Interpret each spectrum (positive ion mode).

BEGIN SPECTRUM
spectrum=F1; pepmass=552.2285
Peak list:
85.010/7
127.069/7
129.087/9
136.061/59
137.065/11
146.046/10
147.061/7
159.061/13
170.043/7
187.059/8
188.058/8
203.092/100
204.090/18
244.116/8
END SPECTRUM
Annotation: Ion C24H34N5O10+, likely [M+H]+ of C24H33N5O10; structure open. Class: Polypeptides. A better scan would help confirm this. Confidence 0.84. It comes off at 2.1 min.
Assigned peaks: 136.061 C4H10NO4+; 204.090 C11H12N2O2+•
Structure candidates for C24H33N5O10 [M+H]+, most likely first: CC(NC(=O)C(N)CC(=O)O)C(=O)NC(Cc1ccc(O)cc1)C(=O)N1CCCC1C(=O)NC(CO)C(=O)O: 44%; something else: 56%

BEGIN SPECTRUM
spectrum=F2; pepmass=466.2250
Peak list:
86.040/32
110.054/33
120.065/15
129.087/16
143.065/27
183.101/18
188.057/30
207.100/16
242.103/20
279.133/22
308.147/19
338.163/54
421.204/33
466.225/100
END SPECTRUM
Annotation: Neutral losses: CH3NO to 421.204. Small ions: 120.065 C4H10NO3+. It comes off at 2.1 min.

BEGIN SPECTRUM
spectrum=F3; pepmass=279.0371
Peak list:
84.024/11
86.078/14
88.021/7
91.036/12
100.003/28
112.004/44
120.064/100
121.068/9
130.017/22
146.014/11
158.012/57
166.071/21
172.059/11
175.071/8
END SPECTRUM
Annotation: Small ions: 112.004 C4H2NO3+, 100.003 C3H2NO3+. It comes off at 2.1 min.

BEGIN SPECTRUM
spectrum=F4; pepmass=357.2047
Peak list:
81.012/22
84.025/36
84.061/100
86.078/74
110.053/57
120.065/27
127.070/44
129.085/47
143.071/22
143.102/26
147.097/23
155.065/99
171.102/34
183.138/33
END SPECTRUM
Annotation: Small ions: 143.071 C7H11O3+, 120.065 C4H10NO3+. It comes off at 2.2 min.

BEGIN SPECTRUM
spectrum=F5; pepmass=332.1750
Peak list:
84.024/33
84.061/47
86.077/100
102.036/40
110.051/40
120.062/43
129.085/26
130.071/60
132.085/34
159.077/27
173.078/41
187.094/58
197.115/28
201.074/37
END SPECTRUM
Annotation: Unassigned. It comes off at 2.2 min.

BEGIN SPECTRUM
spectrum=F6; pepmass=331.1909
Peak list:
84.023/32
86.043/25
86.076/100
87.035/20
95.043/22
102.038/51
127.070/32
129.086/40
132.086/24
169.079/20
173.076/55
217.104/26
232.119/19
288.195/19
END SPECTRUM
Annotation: Unassigned. It comes off at 2.2 min.

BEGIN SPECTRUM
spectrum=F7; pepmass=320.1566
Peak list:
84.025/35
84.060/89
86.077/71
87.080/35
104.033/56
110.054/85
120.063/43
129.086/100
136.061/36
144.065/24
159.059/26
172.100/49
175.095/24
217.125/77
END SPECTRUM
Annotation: Small ions: 144.065 C6H10NO3+, 104.033 C3H6NO3+. It comes off at 2.2 min.

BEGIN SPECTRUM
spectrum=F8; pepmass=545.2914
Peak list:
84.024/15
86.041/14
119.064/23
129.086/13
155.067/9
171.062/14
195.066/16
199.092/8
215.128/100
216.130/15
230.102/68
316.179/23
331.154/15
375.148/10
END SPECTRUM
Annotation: Ion formula probably C23H41N6O9+. A better scan would help confirm this. Confidence 0.68. It comes off at 2.3 min.
Assigned peaks: 199.092 C5H15N2O6+; 215.128 C11H19O4+; 230.102 C10H16NO5+; 316.179 C18H24N2O3+•

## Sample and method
MS platform: maXis
Method: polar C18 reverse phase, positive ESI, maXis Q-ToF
Extract: methanol
Strain: Prevotella nigrescens CC14M
Medium: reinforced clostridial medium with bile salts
Time: 72 h anaerobic incubation
Run type: medium control
Study: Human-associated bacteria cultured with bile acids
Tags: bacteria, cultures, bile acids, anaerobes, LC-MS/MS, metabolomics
